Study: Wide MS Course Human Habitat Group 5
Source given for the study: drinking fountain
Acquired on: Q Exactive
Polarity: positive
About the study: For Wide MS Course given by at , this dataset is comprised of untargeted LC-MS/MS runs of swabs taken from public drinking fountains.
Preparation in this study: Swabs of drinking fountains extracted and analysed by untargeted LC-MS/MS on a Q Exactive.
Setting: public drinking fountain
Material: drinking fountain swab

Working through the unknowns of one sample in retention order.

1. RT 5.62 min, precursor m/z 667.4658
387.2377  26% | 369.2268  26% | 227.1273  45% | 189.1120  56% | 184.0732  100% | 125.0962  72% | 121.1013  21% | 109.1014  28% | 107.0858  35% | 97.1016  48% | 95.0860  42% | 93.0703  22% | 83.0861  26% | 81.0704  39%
Small ions: 109.1014 C8H13+, 107.0858 C8H11+, 97.1016 C7H13+, 95.0860 C7H11+, 93.0703 C7H9+, 83.0861 C6H11+, 81.0704 C6H9+. Formula candidates: C33H68N2O9P+ (score 0.32, explains 97%).

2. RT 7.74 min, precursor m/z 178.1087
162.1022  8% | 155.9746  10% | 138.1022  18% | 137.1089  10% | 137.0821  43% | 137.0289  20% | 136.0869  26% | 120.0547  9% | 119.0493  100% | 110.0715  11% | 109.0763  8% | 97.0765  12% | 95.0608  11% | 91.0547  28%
Ion formula C8H12N5+; adduct and structure open. A better scan would help confirm this.
Fragment ions: 95.0608 C5H7N2+ loss of C3H5N3 | 97.0765 C5H9N2+ loss of C3H3N3 | 109.0763 C6H9N2+ loss of C2H3N3 | 110.0715 C5H8N3+ loss of C3H4N2 | 136.0869 C7H10N3+ loss of CH2N2 | 137.0821 C6H9N4+ loss of C2H3N | 138.1022 C7H12N3+ loss of CN2

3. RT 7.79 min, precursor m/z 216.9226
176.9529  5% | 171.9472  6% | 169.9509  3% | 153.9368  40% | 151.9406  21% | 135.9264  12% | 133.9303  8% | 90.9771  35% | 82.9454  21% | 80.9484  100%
Reads as inorganic or metal-containing ion.
